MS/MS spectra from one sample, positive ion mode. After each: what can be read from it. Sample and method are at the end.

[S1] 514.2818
126.025; 77 | 157.102; 29 | 183.119; 26 <C11H19S+> | 197.135; 32 <C12H21S+> | 199.149; 34 <C15H19+> | 208.062; 44 | 209.134; 45 <C16H17+> | 211.152; 31 <C13H23S+> | 225.167; 28 <C14H25S+> | 227.145; 66 | 317.225; 46 <C24H29+> | 335.235; 100 | 353.243; 25 | 460.250; 49 <C26H38NO4S+ (3 H2O lost)>
Result: The ion is C26H44NO7S+. Class: Steroids and steroid derivatives. Confidence 1.00. RT 209 s.

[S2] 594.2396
126.027; 64 | 208.067; 59 | 209.137; 25 <C13H21S+> | 211.151; 26 <C13H23S+> | 213.166; 28 | 227.143; 80 <C16H19O+> | 319.242; 40 <C24H31+> | 335.237; 84 <C24H31O+> | 336.244; 27 | 337.252; 100 <C24H33O+> | 353.241; 52 | 460.242; 26 | 462.267; 75 | 478.262; 37
Result: Tentative composition C26H44NO10S2+. Confidence 0.64. RT 196 s.
Candidates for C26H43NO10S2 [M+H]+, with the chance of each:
- CC(CCC(=O)NCCS(=O)(=O)O)C1CCC2C3C(O)C=C4CC(OS(=O)(=O)O)CCC4(C)C3CC(O)C12C (30%)
- other (70%)

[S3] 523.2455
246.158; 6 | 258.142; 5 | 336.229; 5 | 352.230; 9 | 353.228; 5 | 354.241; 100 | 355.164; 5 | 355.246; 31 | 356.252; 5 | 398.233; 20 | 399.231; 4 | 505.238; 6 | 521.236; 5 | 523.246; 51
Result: Ranked ion formulas (unconfirmed): C26H39N2O7S+, score 0.27. RT 167 s.

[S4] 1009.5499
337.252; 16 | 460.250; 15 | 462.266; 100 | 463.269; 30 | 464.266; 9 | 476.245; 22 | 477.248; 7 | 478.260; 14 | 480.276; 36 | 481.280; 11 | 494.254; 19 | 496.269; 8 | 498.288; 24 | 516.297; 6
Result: Tentative composition C52H85N2O13S2+. Another ion of the same compound would help confirm this. Confidence 0.78. RT 225 s.

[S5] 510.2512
126.025; 98 | 145.104; 20 | 181.096; 18 | 184.073; 21 <C9H12O4+•> | 197.129; 20 | 208.067; 40 | 227.141; 24 | 331.205; 17 <C24H27O+> | 333.230; 24 <C20H31NO3+•> | 338.249; 100 <C23H32NO+> | 339.236; 46 | 349.201; 34 <C20H29O5+> | 474.227; 17 | 507.247; 29
Result: Tentatively Taurodehydrocholic acid, CC(CCC(=O)NCCS(=O)(=O)O)C1CCC2C3C(=O)CC4CC(=O)CCC4(C)C3CC(=O)C12C or a related isomer (C26H39NO7S, [M+H]+). Class: Steroids and steroid derivatives. Confidence 0.59. RT 195 s.
Candidates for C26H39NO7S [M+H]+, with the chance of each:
- Taurodehydrocholic acid, CC(CCC(=O)NCCS(=O)(=O)O)C1CCC2C3C(=O)CC4CC(=O)CCC4(C)C3CC(=O)C12C (47%)
- other (53%)

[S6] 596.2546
126.025; 49 | 199.151; 21 <C12H23S+> | 208.064; 36 <C7H14NO4S+> | 209.134; 27 | 227.145; 55 <C13H23OS+> | 317.228; 33 | 319.244; 29 <C21H35S+> | 335.237; 100 <C24H31O+> | 336.240; 33 | 337.249; 54 | 353.245; 68 | 460.250; 35 <C23H40O7S+•> | 462.265; 54 | 478.257; 53
Result: Tentatively 3-Sulfocholyltaurine, CC(CCC(=O)NCCS(=O)(=O)O)C1CCC2C3C(O)CC4CC(OS(=O)(=O)O)CCC4(C)C3CC(O)C12C or a related isomer (C26H45NO10S2, [M+H]+). Class: Steroids and steroid derivatives. Confidence 0.51. RT 198 s.

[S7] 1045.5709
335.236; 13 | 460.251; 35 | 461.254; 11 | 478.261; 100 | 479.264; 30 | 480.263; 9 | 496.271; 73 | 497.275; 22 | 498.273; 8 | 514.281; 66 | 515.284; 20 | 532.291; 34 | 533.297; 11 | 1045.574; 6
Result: Tentative composition C52H89N2O15S2+. Another ion of the same compound would help confirm this. Confidence 0.65. RT 223 s.

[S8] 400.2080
104.110; 65 | 105.115; 8 | 114.055; 7 <C5H8NO2+> | 125.002; 17 | 152.076; 8 | 168.033; 8 | 184.074; 100 <C5H15NO4P+> | 185.082; 10 | 186.095; 7 | 203.112; 8 | 226.069; 7 | 236.105; 8 <C9H19NO4P+> | 241.167; 9 | 400.214; 21 <C16H35NO8P+ (precursor)>
Result: Tentative composition C16H35NO8P+. Confidence 0.56. RT 163 s.
Candidates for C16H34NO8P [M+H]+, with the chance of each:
- CCCCCCOCC(COP(=O)([O-])OCC[N+](C)(C)C)OC(=O)OC (10%)
- other (90%)

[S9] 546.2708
126.025; 100 | 208.067; 75 | 251.181; 33 | 319.207; 70 | 321.221; 38 <C23H29O+> | 331.202; 60 | 333.221; 35 <C24H29O+> | 337.218; 29 | 349.211; 48 | 365.207; 31 | 367.224; 48 | 456.208; 27 | 476.241; 38 <C23H40O8S+•> | 492.236; 27
Result: Tentative composition C26H44NO9S+. A better scan would help confirm this. Confidence 0.77. RT 191 s.

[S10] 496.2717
119.090; 27 | 126.024; 100 | 145.101; 31 <C11H13+> | 157.106; 34 | 159.123; 28 | 175.115; 24 <C9H19OS+> | 183.117; 29 <C14H15+> | 208.066; 85 | 211.150; 29 <C13H23S+> | 223.142; 23 | 227.146; 29 <C13H23OS+> | 317.224; 23 | 335.236; 48 <C24H31O+> | 460.249; 33
Result: The ion is C26H42NO6S+. Class: Steroids and steroid derivatives. Confidence 0.99. RT 195 s.

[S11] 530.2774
126.025; 100 | 157.103; 27 | 208.065; 79 | 209.135; 29 <C13H21S+> | 211.148; 28 <C16H19+> | 227.142; 33 <C16H19O+> | 288.126; 37 <C13H22NO4S+> | 333.221; 46 <C24H29O+> | 335.237; 57 <C24H31O+> | 349.214; 47 <C24H29O2+> | 351.224; 38 | 367.231; 57 | 385.232; 28 | 460.252; 39
Result: Tentative composition C26H44NO8S+. Class: Steroids and steroid derivatives. Confidence 0.84. RT 199 s.

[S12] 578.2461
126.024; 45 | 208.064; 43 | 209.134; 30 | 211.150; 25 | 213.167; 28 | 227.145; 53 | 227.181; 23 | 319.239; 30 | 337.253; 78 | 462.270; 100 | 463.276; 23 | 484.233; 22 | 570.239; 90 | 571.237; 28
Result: Tentative composition C26H44NO9S2+. RT 208 s.

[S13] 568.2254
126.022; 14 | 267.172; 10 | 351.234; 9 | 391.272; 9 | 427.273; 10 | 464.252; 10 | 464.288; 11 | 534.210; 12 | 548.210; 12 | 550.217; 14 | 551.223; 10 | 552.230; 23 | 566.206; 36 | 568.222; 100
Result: Neutral losses: H2O to 550.217. RT 215 s.

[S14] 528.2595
126.025; 72 | 208.066; 51 | 321.220; 53 <C23H29O+> | 331.206; 44 <C24H27O+> | 333.220; 61 <C24H29O+> | 347.201; 41 <C24H27O2+> | 349.215; 96 <C24H29O2+> | 351.231; 68 <C24H31O2+> | 367.227; 96 <C24H31O3+> | 369.241; 38 <C24H33O3+> | 474.227; 49 <C23H38O8S+•> | 476.242; 37 <C23H40O8S+•> | 492.240; 100 <C26H38NO6S+ (2 H2O lost)> | 510.248; 90
Result: Tentative composition C26H42NO8S+. Class: Steroids and steroid derivatives. Confidence 0.82. RT 204 s.

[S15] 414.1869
104.111; 15 | 125.006; 13 | 135.082; 4 | 184.076; 100 <C12H10NO+> | 185.079; 8 | 231.120; 9 | 257.114; 4 <C9H22O6P+> | 412.179; 6 | 414.188; 8 <C16H33NO9P+ (precursor)>
Result: Tentatively the lipid LPC 8:1;O2 (C16H32NO9P, [M+H]+). A better scan would help confirm this. Confidence 0.67. RT 148 s.

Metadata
Source given for the study: animalia
Acquired on: maXis
Preparation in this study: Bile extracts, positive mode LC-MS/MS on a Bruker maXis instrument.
Material: bile
Method: positive mode LC-MS/MS, maXis
Dataset: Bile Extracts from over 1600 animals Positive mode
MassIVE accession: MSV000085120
